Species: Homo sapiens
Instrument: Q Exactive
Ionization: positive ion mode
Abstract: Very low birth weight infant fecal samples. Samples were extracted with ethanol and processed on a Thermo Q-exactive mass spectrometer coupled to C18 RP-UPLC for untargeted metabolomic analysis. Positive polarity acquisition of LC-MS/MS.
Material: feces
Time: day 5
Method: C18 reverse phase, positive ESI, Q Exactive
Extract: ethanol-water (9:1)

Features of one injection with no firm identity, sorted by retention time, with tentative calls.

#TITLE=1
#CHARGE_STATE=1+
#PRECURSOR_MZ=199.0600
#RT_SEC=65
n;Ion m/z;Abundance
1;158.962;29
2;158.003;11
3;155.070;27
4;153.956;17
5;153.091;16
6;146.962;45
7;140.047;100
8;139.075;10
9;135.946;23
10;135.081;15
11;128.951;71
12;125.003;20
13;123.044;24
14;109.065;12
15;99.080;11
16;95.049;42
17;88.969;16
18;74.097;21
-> Ion C9H11O5+, likely [M+H]+ of C9H10O5; structure open.

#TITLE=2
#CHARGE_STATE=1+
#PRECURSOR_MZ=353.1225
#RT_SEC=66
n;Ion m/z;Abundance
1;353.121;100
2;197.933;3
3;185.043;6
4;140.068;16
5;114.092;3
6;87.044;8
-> Best ion formula, uncertain: C15H22NaO8+. A better scan would help confirm this.

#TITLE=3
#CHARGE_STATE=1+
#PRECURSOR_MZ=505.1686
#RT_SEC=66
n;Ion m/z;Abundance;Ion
1;505.168;100;C23H30NaO11+ (precursor)
2;343.117;3;C17H20NaO6+ loss of C6H10O5
3;185.043;3;C6H10NaO5+
4;175.037;21;C8H8NaO3+
5;145.049;3;C6H9O4+
6;140.068;17;
-> Ion C23H30NaO11+, likely [M+Na]+ of C23H30O11; structure open. Estimated probability 0.88.
Structure candidates for C23H30O11 [M+Na]+, most likely first: COc1cc(C(CO)C(O)c2ccc(OC3OC(CO)C(O)C(O)C3O)c(OC)c2)ccc1O: 15%; other: 85%

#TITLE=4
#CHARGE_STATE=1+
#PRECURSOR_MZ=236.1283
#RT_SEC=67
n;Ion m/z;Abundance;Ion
1;236.128;56;C13H18NO3+ (precursor)
2;213.923;19;
3;191.126;5;
4;190.123;59;C12H16NO+ loss of CH2O2
5;179.107;13;C11H15O2+ loss of C2H3NO
6;179.090;5;
7;178.086;60;C10H12NO2+ (*CNC(Cc1ccccc1)C(=O)O)
8;177.056;5;
9;155.107;29;C9H15O2+ loss of C4H3NO
10;133.085;13;
11;132.081;100;C9H10N+ loss of C4H8O3
12;120.081;5;C8H10N+ phenylalanine immonium
13;105.070;27;C8H9+ loss of C5H9NO3
14;97.065;5;C6H9O+ loss of C7H9NO2
15;95.086;5;C7H11+ loss of C6H7NO3
16;90.977;10;
17;87.044;65;C4H7O2+ loss of C9H11NO
18;57.070;12;C4H9+ loss of C9H9NO3
-> [M+H]+ of C13H17NO3, probably 2-(3-oxobutylamino)-3-phenylpropanoic acid, CC(=O)CCNC(Cc1ccccc1)C(=O)O. Likely class: Carboxylic acids and derivatives. Estimated probability 0.71.
Structure candidates for C13H17NO3 [M+H]+, most likely first: 2-(3-oxobutylamino)-3-phenylpropanoic acid, CC(=O)CCNC(Cc1ccccc1)C(=O)O: 71%; 2-amino-3-[4-(3-oxobutyl)phenyl]propanoic acid, CC(=O)CCc1ccc(CC(N)C(=O)O)cc1: 4%; other: 25%

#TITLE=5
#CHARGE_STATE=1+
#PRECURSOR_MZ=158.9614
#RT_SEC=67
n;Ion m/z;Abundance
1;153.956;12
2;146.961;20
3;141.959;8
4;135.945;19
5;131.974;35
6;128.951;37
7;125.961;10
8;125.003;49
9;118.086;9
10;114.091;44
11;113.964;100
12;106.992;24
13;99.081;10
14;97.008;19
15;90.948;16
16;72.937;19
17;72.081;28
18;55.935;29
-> Likely inorganic or metal-containing ion. Estimated probability 0.80.

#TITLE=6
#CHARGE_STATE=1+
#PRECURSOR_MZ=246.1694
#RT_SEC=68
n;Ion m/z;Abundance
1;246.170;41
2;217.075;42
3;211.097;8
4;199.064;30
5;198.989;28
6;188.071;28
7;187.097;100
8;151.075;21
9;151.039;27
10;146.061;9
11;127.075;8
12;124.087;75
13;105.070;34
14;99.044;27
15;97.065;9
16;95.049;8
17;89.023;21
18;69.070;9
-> Ion C12H24NO4+, likely [M]+ of C12H24NO4; structure open.

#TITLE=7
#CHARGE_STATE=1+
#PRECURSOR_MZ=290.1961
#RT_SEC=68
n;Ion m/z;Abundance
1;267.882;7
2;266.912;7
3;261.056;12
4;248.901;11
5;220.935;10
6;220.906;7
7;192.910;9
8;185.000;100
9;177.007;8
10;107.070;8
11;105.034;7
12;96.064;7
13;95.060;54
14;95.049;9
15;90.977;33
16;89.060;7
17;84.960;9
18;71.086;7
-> Best ion formula, uncertain: C14H28NO5+. A better scan would help confirm this. Some main peaks are unassigned, so the spectrum may be mixed.

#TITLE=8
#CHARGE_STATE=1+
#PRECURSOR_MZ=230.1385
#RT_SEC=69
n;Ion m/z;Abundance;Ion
1;193.122;19;
2;183.113;9;
3;175.112;19;
4;167.107;9;C10H15O2+ loss of CH5NO2
5;147.077;29;
6;133.101;26;C10H13+ loss of CH7NO4
7;130.050;92;
8;129.066;27;
9;117.074;7;
10;116.071;100;
11;102.091;14;
12;97.065;15;C6H9O+ loss of C5H11NO3
13;86.097;58;
14;85.065;12;C5H9O+ loss of C6H11NO3
15;84.045;21;
16;83.060;10;
17;70.066;11;
18;57.070;7;C4H9+ loss of C7H11NO4
-> Composition C11H20NO4+; not identified further. A better scan would help confirm this. Estimated probability 0.98.

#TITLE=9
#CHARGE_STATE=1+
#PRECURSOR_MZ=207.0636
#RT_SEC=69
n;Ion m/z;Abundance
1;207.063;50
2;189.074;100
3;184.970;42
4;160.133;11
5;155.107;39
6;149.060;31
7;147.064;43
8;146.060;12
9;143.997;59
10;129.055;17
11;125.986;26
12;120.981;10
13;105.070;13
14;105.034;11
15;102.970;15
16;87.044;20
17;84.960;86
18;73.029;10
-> Composition C9H12NaO4+; not identified further. This ion alone may not settle the call. Some main peaks are unassigned, so the spectrum may be mixed.

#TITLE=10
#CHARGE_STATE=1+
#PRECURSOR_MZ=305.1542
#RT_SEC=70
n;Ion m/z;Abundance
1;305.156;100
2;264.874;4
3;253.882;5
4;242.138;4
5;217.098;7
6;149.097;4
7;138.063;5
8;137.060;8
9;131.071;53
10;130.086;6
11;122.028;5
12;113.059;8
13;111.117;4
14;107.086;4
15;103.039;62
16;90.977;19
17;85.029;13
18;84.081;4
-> By mass alone: 111.117 C8H15+, 107.086 C8H11+, 103.039 C4H7O3+, 85.029 C4H5O2+, 84.081 C5H10N+. No confident formula. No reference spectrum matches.

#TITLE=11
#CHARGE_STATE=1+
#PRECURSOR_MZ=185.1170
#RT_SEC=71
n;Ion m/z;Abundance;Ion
1;167.107;40;C10H15O2+ loss of H2O
2;167.071;16;
3;151.076;19;C9H11O2+ loss of CH6O
4;143.997;30;
5;126.055;18;
6;125.096;19;C8H13O+ loss of C2H4O2
7;125.060;34;C7H9O2+ loss of C3H8O
8;123.080;17;C8H11O+ loss of C2H6O2
9;121.101;17;C9H13+ loss of CH2O2 + H2O
10;117.980;28;
11;113.964;17;
12;109.065;45;C7H9O+ loss of C3H8O2
13;107.086;33;C8H11+ loss of C2H6O3
14;102.970;20;
15;95.085;15;C7H11+ loss of C3H6O3
16;85.065;54;C5H9O+ loss of C5H8O2
17;84.960;100;
18;81.070;16;C6H9+ loss of C4H8O3
-> Ion C10H17O3+, likely [M+H]+ of C10H16O3; structure open. Estimated probability 0.83.

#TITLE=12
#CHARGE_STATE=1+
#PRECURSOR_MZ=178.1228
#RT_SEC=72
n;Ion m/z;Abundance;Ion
1;178.123;100;C11H16NO+ (precursor)
2;167.023;2;
3;153.956;2;
4;149.012;7;
5;146.961;4;
6;142.095;3;
7;135.946;2;
8;128.951;6;
9;120.053;4;
10;119.049;43;C8H7O+ loss of C3H9N
11;106.073;2;
12;105.070;25;C8H9+ loss of C3H7NO
13;105.034;2;C7H5O+ loss of C4H11N
14;99.081;2;
15;91.054;10;C7H7+ loss of C4H9NO
16;73.029;11;
17;58.066;17;C3H8N+ loss of C8H8O
18;55.935;2;
-> Ion C11H16NO+, likely [M]+ of C11H16NO; structure open. Estimated probability 0.81.
Structure candidates for C11H16NO [M]+, most likely first: trimethyl(phenacyl)azanium, C[N+](C)(C)CC(=O)c1ccccc1: 50%; other: 50%

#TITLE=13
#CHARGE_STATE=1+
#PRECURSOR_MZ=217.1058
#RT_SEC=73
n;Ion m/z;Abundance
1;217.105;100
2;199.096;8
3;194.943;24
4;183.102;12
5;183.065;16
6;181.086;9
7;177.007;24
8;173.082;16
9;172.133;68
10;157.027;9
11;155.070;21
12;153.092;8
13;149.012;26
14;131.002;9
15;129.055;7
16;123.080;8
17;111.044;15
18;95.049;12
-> Precursor loses H2O to 199.096. No confident formula. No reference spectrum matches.

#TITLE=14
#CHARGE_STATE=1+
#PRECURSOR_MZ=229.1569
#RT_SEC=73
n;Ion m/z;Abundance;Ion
1;229.155;15;C11H21N2O3+ (precursor)
2;193.122;10;
3;175.112;10;
4;167.107;11;C10H15O2+ loss of CH6N2O
5;163.940;7;
6;149.060;5;
7;135.080;4;C9H11O+ loss of C2H10N2O2
8;133.101;11;C10H13+ loss of CH8N2O3
9;117.074;6;
10;116.071;100;C5H10NO2+ loss of C6H11NO
11;107.085;5;C8H11+ loss of C3H10N2O3
12;105.070;9;C8H9+ loss of C3H12N2O3
13;95.086;4;C7H11+ loss of C4H10N2O3
14;95.049;3;
15;87.100;4;
16;86.097;63;C5H12N+ loss of C6H9NO3
17;85.065;9;C5H9O+ loss of C6H12N2O2
18;70.065;9;C4H8N+ loss of C7H13NO3
-> Ion C11H21N2O3+, likely [M+H]+ of C11H20N2O3; structure open. Likely class: Carboxylic acids and derivatives. Estimated probability 0.88.

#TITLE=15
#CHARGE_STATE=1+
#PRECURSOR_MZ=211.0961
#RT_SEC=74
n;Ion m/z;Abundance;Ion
1;211.094;13;C11H15O4+ (precursor)
2;195.122;3;
3;193.122;3;
4;175.097;4;
5;168.077;2;
6;150.063;13;
7;149.060;100;C9H9O2+ loss of C2H6O2
8;133.101;3;
9;133.086;2;
10;118.050;2;
11;106.037;5;
12;105.070;2;
13;105.034;55;C7H5O+ loss of C4H10O3
14;99.044;3;
15;95.086;2;
16;95.049;3;
17;89.060;6;C4H9O2+ loss of C7H6O2
18;87.044;12;C4H7O2+ loss of C7H8O2
-> [M+H]+ of C11H14O4; a weak lead is 2-(2-Hydroxyethoxy)ethyl benzoate, O=C(OCCOCCO)c1ccccc1 or something close to it. Likely class: Benzene and substituted derivatives. Estimated probability 0.52.
Structure candidates for C11H14O4 [M+H]+, most likely first: 2-(2-Hydroxyethoxy)ethyl benzoate, O=C(OCCOCCO)c1ccccc1: 43%; other: 57%

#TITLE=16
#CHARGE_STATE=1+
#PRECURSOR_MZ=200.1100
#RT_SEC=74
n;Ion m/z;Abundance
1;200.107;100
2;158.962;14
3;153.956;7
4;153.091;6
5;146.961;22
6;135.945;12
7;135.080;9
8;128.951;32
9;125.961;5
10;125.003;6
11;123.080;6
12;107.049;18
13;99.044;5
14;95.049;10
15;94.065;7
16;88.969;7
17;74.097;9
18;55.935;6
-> Ion C13H14NO+, likely [M+H]+ of C13H13NO; structure open.

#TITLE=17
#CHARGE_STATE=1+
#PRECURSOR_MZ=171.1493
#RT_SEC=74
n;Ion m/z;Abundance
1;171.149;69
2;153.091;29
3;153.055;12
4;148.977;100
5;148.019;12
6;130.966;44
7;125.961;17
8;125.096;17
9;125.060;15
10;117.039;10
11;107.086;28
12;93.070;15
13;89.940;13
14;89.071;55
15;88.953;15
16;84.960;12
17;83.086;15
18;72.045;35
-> Best ion formula, uncertain: C9H19N2O+. Some main peaks are unassigned, so the spectrum may be mixed.

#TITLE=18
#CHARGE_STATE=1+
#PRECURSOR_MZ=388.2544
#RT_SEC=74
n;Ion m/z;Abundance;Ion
1;372.230;3;
2;371.228;30;C16H35O9+ loss of NH3
3;283.174;3;
4;221.139;3;
5;177.112;16;C8H17O4+ (*CCOCCOCCOCCO)
6;163.075;2;
7;140.068;8;
8;134.089;3;
9;133.086;65;C6H13O3+ (*CCOCCOCCO)
10;90.063;3;
11;89.060;100;C4H9O2+ (*CCOCCO)
12;87.044;3;
13;74.097;2;
14;70.065;2;
-> [M+NH4]+ of C16H34O9, probably Octaethylene glycol, OCCOCCOCCOCCOCCOCCOCCOCCO. Likely class: Organooxygen compounds. Estimated probability 0.90.
Structure candidates for C16H34O9 [M+NH4]+, most likely first: Octaethylene glycol, OCCOCCOCCOCCOCCOCCOCCOCCO: 90%; other: 10%

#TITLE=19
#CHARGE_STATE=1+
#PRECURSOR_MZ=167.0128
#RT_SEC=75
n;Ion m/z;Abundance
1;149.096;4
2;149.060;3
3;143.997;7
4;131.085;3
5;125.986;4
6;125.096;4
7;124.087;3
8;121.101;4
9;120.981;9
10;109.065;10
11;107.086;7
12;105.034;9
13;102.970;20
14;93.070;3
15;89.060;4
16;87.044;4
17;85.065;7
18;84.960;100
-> Likely inorganic or metal-containing ion. Estimated probability 0.80.

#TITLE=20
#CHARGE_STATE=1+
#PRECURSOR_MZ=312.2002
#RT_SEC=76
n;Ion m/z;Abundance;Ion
1;272.048;6;
2;266.911;11;
3;266.187;20;
4;248.900;26;
5;231.080;6;
6;181.084;11;
7;169.133;6;
8;151.039;67;C8H7O3+ loss of C5H23NO4
9;133.086;56;C6H13O3+ loss of C7H17NO4
10;111.096;5;
11;97.065;9;C6H9O+
12;89.060;100;C4H9O2+
13;84.960;6;
14;81.070;7;C6H9+
15;74.097;6;
16;73.029;79;C3H5O2+
17;70.066;19;
18;57.071;6;C4H9+
-> Best ion formula, uncertain: C13H30NO7+. A better scan would help confirm this. Estimated probability 0.73.
Structure candidates for C13H26O7 [M+NH4]+, most likely first: O=CCCOCCOCCOCCOCCOCCO (in silico): 11%; OCCOCCOCCOCCOCCOCC1CO1: 4%; other: 85%

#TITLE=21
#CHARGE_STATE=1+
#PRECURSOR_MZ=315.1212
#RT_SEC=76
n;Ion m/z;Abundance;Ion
1;183.052;3;
2;175.097;4;
3;150.063;10;
4;149.060;100;C9H9O2+ (*CCOC(=O)c1ccccc1)
5;105.034;18;C7H5O+ benzoyl
6;87.044;16;C4H7O2+
-> [M+H]+ of C18H18O5, probably Diethylene glycol dibenzoate, O=C(OCCOCCOC(=O)c1ccccc1)c1ccccc1. Estimated probability 0.84.
Structure candidates for C18H18O5 [M+H]+, most likely first: Diethylene glycol dibenzoate, O=C(OCCOCCOC(=O)c1ccccc1)c1ccccc1: 84%; other: 16%

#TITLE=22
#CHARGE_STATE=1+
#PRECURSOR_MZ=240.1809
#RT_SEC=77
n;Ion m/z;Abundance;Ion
1;223.144;4;
2;205.134;3;
3;195.123;29;C8H19O5+ loss of C2H7N
4;177.113;5;C8H17O4+ loss of C2H9NO
5;167.070;3;
6;164.079;4;
7;163.076;21;
8;151.097;4;
9;134.089;3;
10;133.086;40;
11;123.081;3;
12;107.070;5;C4H11O3+ loss of C6H15NO2
13;105.034;22;
14;99.044;3;
15;90.063;6;
16;89.060;100;C4H9O2+ loss of C6H17NO3
17;73.029;14;C3H5O2+ loss of C7H21NO3
18;59.050;11;C3H7O+ loss of C7H19NO4
-> Best ion formula, uncertain: C10H26NO5+. Likely class: Organooxygen compounds. Estimated probability 0.68.
Structure candidates for C10H22O5 [M+NH4]+, most likely first: 3,6,9,12-Tetraoxatetradecan-1-ol, CCOCCOCCOCCOCCO: 26%; Tetraglyme, COCCOCCOCCOCCOC: 5%; other: 69%

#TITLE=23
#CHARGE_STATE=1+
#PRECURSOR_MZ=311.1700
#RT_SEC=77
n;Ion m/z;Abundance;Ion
1;299.330;6;
2;293.140;6;
3;288.925;6;
4;276.121;5;
5;271.752;5;
6;266.187;36;
7;239.148;8;C10H23O6+ loss of C3H4O2
8;216.130;6;
9;197.129;6;
10;181.083;19;
11;177.113;6;C8H17O4+ loss of C5H10O4
12;133.086;55;C6H13O3+ loss of C7H14O5
13;89.060;100;C4H9O2+
14;87.045;5;C4H7O2+
15;86.097;7;
16;73.029;94;C3H5O2+
17;70.065;9;
18;57.070;8;C4H9+
-> [M+H]+ of C13H26O8; a weak lead is O=COCCOCCOCCOCCOCCOCCO or something close to it. Likely class: Carboxylic acids and derivatives. Estimated probability 0.52.
Structure candidates for C13H26O8 [M+H]+, most likely first: O=COCCOCCOCCOCCOCCOCCO: 40%; O=C(O)CCOCCOCCOCCOCCOCCO: 3%; other: 57%

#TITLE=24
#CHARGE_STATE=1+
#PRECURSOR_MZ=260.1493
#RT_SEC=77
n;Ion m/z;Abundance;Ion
1;243.056;41;
2;241.018;11;
3;237.911;17;
4;233.071;14;
5;215.059;100;
6;197.049;55;
7;141.091;12;C8H13O2+ loss of C4H9NO3
8;135.081;11;C9H11O+ loss of C3H11NO4
9;123.081;38;C8H11O+ loss of C4H11NO4
10;120.081;11;
11;109.065;17;C7H9O+ loss of C5H13NO4
12;105.070;76;C8H9+ loss of C4H13NO5
13;99.081;13;C6H11O+ loss of C6H11NO4
14;95.049;15;C6H7O+ loss of C6H15NO4
15;86.097;14;
16;84.960;14;
17;74.097;20;
18;57.071;22;C4H9+
-> Best ion formula, uncertain: C12H22NO5+. Estimated probability 0.59.

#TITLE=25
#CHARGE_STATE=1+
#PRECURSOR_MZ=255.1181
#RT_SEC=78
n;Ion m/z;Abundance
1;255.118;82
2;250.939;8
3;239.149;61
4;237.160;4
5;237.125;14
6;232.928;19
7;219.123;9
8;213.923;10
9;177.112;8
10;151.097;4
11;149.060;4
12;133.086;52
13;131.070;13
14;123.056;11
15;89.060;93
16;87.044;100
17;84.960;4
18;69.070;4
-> By mass alone: 89.060 C4H9O2+, 87.044 C4H7O2+. Often a marker: 89.060 (polyethylene glycol unit); isomers are possible. No confident formula. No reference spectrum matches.
